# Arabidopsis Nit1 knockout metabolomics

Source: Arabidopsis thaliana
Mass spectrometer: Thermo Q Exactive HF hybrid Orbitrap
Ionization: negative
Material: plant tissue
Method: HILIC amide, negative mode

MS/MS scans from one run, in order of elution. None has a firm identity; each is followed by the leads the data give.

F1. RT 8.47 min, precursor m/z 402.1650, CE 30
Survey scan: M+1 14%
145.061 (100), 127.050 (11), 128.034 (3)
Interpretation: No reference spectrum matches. Candidate ion formulas, none certain: C20H24N3O6- (100% of fragment height).

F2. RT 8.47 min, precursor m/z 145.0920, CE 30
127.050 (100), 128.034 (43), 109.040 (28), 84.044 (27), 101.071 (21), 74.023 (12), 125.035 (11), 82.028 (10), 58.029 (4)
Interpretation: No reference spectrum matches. Formula: undetermined. The spectrum may be mixed.

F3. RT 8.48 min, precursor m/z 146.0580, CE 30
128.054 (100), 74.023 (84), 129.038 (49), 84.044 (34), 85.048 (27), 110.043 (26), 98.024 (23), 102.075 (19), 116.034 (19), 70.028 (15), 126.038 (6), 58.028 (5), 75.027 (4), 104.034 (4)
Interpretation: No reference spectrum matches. Formula: undetermined. Fragments with one fitting formula: 84.044 C4H6NO-, 70.028 C3H4NO-, 58.028 C2H4NO-. The spectrum may be mixed.

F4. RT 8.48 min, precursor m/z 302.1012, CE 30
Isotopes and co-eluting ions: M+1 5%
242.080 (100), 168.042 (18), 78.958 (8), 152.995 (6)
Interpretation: Composition C9H21NO8P-; not identified further.

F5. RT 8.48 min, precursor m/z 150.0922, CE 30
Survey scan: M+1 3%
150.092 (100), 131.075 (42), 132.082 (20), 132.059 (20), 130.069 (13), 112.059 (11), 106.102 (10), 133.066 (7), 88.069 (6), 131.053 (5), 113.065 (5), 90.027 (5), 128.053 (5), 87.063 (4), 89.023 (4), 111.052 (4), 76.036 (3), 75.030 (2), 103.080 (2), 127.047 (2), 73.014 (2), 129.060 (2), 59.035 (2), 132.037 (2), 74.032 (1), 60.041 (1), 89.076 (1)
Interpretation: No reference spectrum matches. Formula: undetermined. Neutral losses: CO2 to 106.102.

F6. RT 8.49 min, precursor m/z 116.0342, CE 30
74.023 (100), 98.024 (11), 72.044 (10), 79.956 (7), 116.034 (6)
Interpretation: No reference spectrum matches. Formula: undetermined. Neutral losses: H2O to 98.024, C2H2O to 74.023, CO2 to 72.044. Fragments with one fitting formula: 98.024 C4H4NO2-, 74.023 C2H4NO2-, 72.044 C3H6NO-.

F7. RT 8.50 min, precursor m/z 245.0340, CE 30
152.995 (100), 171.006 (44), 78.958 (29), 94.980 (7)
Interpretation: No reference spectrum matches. Candidate ion formulas, none certain: C6H15O6P2- (84% of fragment height). The first would be C6H16O6P2 as [M-H]-. The spectrum may be mixed.

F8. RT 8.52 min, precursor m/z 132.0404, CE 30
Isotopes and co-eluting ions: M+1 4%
89.034 (100, C2H5N2O2- (HNCO lost)), 72.008 (29, C2H2NO2- (CH4N2O lost))
Interpretation: Ion C3H6N3O3-, likely [M-H]- of C3H7N3O3; structure open. This scan alone may not settle the call. Confidence 0.78.
Structure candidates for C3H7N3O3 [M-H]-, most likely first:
2-ureidoglycine, NC(=O)NC(N)C(=O)O 0.12
2-(carbamoylamino)-2-hydroxyacetamide, NC(=O)NC(O)C(N)=O 0.06
2-(2-carbamoylhydrazinyl)acetic acid, NC(=O)NNCC(=O)O 0.04
N-(Carboxyaminomethyl)urea, NC(=O)NCNC(=O)O 0.03
other 0.75
